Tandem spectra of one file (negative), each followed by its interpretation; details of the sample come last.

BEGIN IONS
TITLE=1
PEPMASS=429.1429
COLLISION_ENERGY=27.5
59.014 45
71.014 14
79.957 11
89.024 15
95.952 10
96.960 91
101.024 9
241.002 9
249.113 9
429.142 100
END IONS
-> Small ions: 101.024 C4H5O3-, 89.024 C3H5O3-, 71.014 C3H3O2-, 59.014 C2H3O2-. Ranked ion formulas (unconfirmed): C16H29O11S- (score 0.17, explains 85%).

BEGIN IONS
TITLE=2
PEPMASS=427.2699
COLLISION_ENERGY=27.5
59.014 100 C2H3O2-
330.056 4
367.134 4
END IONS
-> Best ion formula, uncertain: C23H39O7-. (p = 0.68).

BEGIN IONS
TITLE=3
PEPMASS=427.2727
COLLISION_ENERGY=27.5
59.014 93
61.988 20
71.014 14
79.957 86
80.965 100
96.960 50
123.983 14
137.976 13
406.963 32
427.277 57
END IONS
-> Small ions: 71.014 C3H3O2-, 59.014 C2H3O2-.

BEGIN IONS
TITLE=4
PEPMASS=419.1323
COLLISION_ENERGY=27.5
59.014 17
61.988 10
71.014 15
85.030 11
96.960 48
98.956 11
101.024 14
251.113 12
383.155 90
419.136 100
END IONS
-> Precursor loses HCl to 383.155. Small ions: 101.024 C4H5O3-, 85.030 C4H5O2-, 71.014 C3H3O2-, 59.014 C2H3O2-.

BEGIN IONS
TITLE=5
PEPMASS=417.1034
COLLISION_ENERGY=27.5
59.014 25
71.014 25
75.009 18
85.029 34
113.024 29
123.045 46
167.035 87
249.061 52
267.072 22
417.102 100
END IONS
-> Small ions: 123.045 C7H7O2-, 113.024 C5H5O3-, 85.029 C4H5O2-, 75.009 C2H3O3-, 71.014 C3H3O2-, 59.014 C2H3O2-.

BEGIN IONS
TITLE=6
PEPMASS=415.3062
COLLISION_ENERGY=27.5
59.014 100 C2H3O2-
END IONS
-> C23H43O6-; most likely C23H44O6 as [M-H]-. No structure assigned. (p = 0.77).

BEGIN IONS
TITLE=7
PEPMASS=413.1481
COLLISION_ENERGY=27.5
79.957 4
96.960 88 HO4S-
241.002 4 C6H9O8S-
413.148 100 C16H29O10S- precursor
END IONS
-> C16H29O10S-; most likely C16H30O10S as [M-H]-. No structure assigned. (p = 0.77).

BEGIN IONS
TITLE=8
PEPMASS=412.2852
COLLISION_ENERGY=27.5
58.030 3 C2H4NO-
95.050 3 C6H7O-
108.022 2
122.037 7 C7H6O2-•
123.045 60 C7H7O2-
128.108 2
134.037 9 C8H6O2-•
135.045 5 C8H7O2-
178.051 4 C9H8NO3-
412.285 100 C26H38NO3- precursor
END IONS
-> A weak lead: FA 18:3 amide of dopamine, C26H39NO3, [M-H]-. (p = 0.63).

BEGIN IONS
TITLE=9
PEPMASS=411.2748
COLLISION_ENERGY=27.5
59.014 100 C2H3O2-
END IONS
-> Best ion formula, uncertain: C23H39O6-. (p = 0.56).

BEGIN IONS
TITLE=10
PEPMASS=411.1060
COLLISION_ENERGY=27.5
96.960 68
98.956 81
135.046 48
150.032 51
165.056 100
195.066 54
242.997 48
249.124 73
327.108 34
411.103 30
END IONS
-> Unknown.

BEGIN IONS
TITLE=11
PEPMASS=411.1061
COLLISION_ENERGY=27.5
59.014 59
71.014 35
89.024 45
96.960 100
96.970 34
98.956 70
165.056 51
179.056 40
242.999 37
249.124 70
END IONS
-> Small ions: 89.024 C3H5O3-, 71.014 C3H3O2-, 59.014 C2H3O2-.

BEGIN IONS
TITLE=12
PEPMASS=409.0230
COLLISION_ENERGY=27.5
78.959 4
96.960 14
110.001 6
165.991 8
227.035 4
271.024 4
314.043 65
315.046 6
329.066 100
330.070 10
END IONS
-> C17H13O10S-; most likely C17H14O10S as [M-H]-. No structure assigned.

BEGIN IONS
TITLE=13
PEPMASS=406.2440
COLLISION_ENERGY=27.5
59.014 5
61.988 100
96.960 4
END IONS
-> Small ions: 59.014 C2H3O2-. Ranked ion formulas (unconfirmed): C19H36NO8- (score 0.61, explains 47%).

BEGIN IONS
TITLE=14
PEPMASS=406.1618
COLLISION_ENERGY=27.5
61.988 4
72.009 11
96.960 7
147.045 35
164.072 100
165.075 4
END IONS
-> Ranked ion formulas (unconfirmed): C19H24N3O7- (score 0.85, explains 77%). If right, neutral C19H25N3O7, [M-H]-. If C19H24N3O7-: fragments: 164.072 C9H10NO2-, 147.045 C9H7O2-, 72.009 C2H2NO2-.

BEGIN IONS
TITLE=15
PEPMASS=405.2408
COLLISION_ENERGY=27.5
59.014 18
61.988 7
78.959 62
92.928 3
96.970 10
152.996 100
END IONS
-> Ranked ion formulas (unconfirmed): C20H38O6P- (score 0.76, explains 66%). If right, neutral C20H39O6P, [M-H]-. If C20H38O6P-: main product ions: 152.996 C3H6O5P-, 96.970 H2O4P-, 78.959 O3P-, 59.014 C2H3O2-.

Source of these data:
Species named by the depositors: Bassia scoparia
Acquired on: Q Exactive
Study: Reference metabolome of Bassia scoparia, several tissues, redundant spectra removed
